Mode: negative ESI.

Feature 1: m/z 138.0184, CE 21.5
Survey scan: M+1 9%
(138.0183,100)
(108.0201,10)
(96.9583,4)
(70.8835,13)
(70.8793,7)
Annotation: Likely inorganic or metal-containing ion. This scan alone may not settle the call. RT = 1834 s

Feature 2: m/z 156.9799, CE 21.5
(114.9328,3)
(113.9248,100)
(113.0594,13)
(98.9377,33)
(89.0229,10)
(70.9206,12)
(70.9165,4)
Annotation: Likely inorganic or metal-containing ion. RT = 1833 s

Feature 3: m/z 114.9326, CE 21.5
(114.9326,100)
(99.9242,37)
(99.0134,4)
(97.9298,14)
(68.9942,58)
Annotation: Likely inorganic or metal-containing ion. This scan alone may not settle the call. The spectrum may be mixed. RT = 1834 s

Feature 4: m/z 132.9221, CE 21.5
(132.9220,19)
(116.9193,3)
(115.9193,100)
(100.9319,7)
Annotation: Likely inorganic or metal-containing ion. This scan alone may not settle the call. RT = 1833 s

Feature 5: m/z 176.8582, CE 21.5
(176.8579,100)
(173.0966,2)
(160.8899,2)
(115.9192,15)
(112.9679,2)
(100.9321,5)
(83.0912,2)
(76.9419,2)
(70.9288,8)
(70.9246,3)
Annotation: Likely inorganic or metal-containing ion. RT = 1832 s

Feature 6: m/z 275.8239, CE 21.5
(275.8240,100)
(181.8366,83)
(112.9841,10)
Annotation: Likely inorganic or metal-containing ion. This scan alone may not settle the call. RT = 1834 s

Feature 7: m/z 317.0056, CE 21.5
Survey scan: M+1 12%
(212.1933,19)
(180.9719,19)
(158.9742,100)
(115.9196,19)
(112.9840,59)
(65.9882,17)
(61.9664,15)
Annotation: Likely inorganic or metal-containing ion. RT = 1835 s

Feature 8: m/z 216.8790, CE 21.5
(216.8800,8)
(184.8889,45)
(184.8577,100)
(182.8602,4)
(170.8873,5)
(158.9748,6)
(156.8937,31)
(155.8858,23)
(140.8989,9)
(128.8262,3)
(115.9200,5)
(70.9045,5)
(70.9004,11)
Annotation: Likely inorganic or metal-containing ion. The spectrum may be mixed. RT = 1836 s

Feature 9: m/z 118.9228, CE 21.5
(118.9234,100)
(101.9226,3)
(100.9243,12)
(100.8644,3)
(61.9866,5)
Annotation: Likely inorganic or metal-containing ion. The spectrum may be mixed. RT = 1835 s

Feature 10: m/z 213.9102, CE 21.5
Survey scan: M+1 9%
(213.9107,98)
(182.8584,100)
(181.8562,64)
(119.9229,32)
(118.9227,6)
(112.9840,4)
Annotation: Likely inorganic or metal-containing ion. RT = 1835 s

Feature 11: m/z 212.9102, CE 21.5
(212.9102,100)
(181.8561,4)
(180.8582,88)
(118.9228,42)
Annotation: Likely inorganic or metal-containing ion. RT = 1833 s

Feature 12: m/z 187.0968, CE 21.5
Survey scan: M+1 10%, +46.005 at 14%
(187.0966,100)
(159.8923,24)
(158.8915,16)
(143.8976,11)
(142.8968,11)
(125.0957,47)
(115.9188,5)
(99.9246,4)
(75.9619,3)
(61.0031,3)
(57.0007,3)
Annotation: Likely inorganic or metal-containing ion. This scan alone may not settle the call. RT = 1834 s

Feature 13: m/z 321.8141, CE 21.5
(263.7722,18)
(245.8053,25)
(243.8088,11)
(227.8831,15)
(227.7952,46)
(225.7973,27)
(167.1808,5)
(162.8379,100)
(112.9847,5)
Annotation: Likely inorganic or metal-containing ion. RT = 1835 s

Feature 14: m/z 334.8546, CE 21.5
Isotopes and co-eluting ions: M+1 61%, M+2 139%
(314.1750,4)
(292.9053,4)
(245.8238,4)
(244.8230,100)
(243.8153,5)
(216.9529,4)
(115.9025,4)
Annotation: Likely inorganic or metal-containing ion. RT = 1835 s

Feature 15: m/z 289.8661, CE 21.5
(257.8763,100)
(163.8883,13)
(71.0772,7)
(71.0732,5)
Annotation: Likely inorganic or metal-containing ion. This scan alone may not settle the call. RT = 1833 s

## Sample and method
Organism: Solanum lycopersicum
Instrument: Thermo Q Exactive Plus Orbitrap
Run details: method: C30 reversed phase, negative mode; material: roots; extract: isopropanol/chloroform/methanol lipid extraction; treatment: hypoxia (48 h waterlogging); strain: Moneymaker; chromatography: Reversed phase; Thermo Accucore C30 (150 x 2.1mm,2.6um)
Title: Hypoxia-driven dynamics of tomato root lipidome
